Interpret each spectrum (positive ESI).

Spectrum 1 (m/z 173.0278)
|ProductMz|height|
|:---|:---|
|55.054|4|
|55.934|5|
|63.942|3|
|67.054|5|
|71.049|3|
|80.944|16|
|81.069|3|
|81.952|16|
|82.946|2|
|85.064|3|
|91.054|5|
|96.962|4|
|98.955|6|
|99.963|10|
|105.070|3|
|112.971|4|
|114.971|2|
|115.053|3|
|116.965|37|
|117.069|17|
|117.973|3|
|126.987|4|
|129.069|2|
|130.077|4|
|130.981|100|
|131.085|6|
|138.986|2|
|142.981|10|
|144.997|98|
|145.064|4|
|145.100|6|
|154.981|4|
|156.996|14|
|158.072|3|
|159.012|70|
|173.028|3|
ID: Reads as inorganic or metal-containing ion. Estimated probability 0.80. Retention time: 725 s.

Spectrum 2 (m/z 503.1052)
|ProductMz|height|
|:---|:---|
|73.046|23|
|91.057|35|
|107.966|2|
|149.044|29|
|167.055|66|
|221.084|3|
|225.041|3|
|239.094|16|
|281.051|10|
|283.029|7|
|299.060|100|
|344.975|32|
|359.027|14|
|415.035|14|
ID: Low-mass fragments fit 167.055 C6H7N4O2+, 149.044 C6H5N4O+. Retention time: 726 s.

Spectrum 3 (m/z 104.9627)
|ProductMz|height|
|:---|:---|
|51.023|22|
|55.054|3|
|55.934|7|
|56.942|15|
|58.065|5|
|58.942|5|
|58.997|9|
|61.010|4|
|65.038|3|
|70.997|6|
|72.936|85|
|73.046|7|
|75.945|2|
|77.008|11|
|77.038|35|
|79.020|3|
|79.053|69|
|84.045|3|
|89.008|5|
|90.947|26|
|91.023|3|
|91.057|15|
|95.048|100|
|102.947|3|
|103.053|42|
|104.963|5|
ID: Losses from the precursor: CH4O to 72.936. Retention time: 726 s.

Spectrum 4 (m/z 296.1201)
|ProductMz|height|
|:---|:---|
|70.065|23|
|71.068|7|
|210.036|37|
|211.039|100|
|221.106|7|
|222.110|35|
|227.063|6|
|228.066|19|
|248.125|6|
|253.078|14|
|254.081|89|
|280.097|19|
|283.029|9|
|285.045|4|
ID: Composition C17H18N3S+; not identified further. Much of the strong signal is not assigned to this ion. Retention time: 727 s.

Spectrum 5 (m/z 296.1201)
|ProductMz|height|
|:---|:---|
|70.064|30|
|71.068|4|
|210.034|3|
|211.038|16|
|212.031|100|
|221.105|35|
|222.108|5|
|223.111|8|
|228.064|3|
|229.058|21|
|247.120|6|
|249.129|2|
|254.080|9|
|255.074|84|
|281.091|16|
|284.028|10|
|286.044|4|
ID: Composition C17H18N3S+; not identified further. Much of the strong signal is not assigned to this ion. Retention time: 727 s.

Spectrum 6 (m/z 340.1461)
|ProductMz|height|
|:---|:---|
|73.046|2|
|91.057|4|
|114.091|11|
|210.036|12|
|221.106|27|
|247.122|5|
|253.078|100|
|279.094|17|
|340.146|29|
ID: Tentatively Quetiapine Hydroxy Impurity, OCCN1CCN(C2=Nc3ccccc3Sc3ccccc32)CC1 (C19H21N3OS, [M+H]+). Likely class: Benzothiazepines. Estimated probability 0.70. Retention time: 727 s.
Chance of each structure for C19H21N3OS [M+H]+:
- Quetiapine Hydroxy Impurity, OCCN1CCN(C2=Nc3ccccc3Sc3ccccc32)CC1 (0.70)
- [CH2-][S+]1C2=C(C=C=C2)C(N2CCN(CCO)CC2)=Nc2ccccc21 (in silico) (0.03)
- not listed (0.27)
Peak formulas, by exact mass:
- m/z 340.146 precursor
- m/z 279.094 C17H15N2S+ loss of C2H7NO
- m/z 253.078 C15H13N2S+ loss of C4H9NO
- m/z 247.122 C17H15N2+ loss of C2H7NOS
- m/z 221.106 C15H13N2+ loss of C4H9NOS
- m/z 210.036 C13H8NS+ loss of C6H14N2O
- m/z 114.091 C6H12NO+

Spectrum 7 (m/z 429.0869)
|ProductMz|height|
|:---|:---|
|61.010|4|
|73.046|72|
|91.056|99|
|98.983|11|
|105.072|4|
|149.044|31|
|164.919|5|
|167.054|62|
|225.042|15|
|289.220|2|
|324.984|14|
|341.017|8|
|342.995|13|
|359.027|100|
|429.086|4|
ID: Reads as siloxane background ion. Estimated probability 0.95. Retention time: 729 s.

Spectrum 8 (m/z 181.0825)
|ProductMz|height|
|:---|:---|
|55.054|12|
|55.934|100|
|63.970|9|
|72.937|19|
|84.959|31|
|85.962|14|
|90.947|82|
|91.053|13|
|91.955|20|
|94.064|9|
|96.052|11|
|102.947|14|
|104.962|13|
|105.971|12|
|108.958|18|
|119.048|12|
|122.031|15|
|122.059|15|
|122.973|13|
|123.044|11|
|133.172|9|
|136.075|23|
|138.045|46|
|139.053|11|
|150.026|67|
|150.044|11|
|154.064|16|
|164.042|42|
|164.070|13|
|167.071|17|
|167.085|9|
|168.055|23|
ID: Best ion formula, uncertain: C8H14NaO3+. This spectrum alone may not be enough to confirm it. Much of the strong signal is not assigned to this ion. Retention time: 729 s.

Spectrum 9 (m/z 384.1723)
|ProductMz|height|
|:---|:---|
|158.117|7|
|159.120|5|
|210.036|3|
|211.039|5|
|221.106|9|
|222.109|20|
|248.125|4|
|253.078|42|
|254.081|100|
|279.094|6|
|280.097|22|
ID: Likely Quetiapine, OCCOCCN1CCN(C2=Nc3ccccc3Sc3ccccc32)CC1 (C21H25N3O2S, [M+H]+). Much of the strong signal is not assigned to this ion. Retention time: 729 s.

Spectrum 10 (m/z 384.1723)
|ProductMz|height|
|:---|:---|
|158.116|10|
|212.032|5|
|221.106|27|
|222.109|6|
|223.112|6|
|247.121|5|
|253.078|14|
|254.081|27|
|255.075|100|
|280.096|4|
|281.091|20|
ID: Composition C21H26N3O2S+; not identified further. Much of the strong signal is not assigned to this ion. Retention time: 730 s.

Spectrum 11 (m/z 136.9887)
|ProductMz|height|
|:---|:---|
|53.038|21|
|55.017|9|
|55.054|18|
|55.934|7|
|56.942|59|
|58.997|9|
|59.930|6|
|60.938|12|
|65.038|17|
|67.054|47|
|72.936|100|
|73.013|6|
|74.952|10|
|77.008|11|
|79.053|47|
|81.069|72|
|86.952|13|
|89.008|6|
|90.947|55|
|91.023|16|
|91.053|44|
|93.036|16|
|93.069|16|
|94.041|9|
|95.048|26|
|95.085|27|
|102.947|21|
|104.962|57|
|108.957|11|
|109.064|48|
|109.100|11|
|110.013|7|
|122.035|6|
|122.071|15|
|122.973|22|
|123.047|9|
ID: Probably not a sample metabolite as such: iron adduct ion, FeC2H9O3+. A better scan would help confirm this. Estimated probability 0.95. Retention time: 730 s.

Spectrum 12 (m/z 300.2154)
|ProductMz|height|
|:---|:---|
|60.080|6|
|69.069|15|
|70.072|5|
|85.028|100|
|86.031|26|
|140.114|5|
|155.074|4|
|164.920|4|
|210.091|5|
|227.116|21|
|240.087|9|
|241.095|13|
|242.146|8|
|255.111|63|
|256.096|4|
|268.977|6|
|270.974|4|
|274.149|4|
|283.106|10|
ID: Composition C16H30NO4+; not identified further. Retention time: 730 s.

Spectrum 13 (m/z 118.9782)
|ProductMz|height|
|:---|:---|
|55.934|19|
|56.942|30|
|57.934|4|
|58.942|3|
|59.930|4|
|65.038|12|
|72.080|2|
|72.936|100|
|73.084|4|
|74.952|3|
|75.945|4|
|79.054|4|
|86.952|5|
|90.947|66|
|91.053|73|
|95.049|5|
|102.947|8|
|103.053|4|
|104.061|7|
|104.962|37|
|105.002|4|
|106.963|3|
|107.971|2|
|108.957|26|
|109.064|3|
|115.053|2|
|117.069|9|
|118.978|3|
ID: Reads as inorganic or metal-containing ion. Estimated probability 0.80. Retention time: 731 s.

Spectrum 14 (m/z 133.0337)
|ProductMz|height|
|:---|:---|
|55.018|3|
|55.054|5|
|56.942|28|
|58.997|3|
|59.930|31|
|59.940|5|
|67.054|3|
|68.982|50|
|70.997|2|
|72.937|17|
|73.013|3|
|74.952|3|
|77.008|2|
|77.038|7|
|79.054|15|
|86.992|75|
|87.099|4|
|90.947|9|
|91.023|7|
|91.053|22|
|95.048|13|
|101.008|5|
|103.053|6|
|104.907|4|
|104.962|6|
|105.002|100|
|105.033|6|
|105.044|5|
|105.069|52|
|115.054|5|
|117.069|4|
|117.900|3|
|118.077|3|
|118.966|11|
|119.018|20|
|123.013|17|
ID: Probably not a sample metabolite as such: magnesium adduct ion, MgC3H9O4+. Estimated probability 0.97. Retention time: 732 s.

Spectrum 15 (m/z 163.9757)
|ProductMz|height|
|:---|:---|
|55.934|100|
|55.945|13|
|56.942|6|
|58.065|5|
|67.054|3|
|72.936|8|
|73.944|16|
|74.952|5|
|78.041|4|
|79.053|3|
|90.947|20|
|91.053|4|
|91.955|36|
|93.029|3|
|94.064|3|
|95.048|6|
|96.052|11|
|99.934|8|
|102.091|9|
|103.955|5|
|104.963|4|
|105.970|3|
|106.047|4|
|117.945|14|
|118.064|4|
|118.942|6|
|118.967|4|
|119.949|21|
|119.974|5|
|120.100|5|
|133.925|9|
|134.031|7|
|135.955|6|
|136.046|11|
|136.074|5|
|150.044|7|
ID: Reads as inorganic or metal-containing ion. Estimated probability 0.80. Retention time: 733 s.

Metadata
Organism or sample type: Homo sapiens
Instrument: Orbitrap Fusion Lumos
Study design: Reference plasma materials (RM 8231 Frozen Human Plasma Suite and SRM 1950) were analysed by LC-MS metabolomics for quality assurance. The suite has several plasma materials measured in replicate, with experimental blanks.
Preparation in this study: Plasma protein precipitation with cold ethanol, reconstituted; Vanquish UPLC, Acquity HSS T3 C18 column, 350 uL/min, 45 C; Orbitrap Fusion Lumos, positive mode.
Extract: cold ethanol protein precipitation
Material: plasma (NIST SRM 1950)
Method: C18 HSS T3, positive mode
Study: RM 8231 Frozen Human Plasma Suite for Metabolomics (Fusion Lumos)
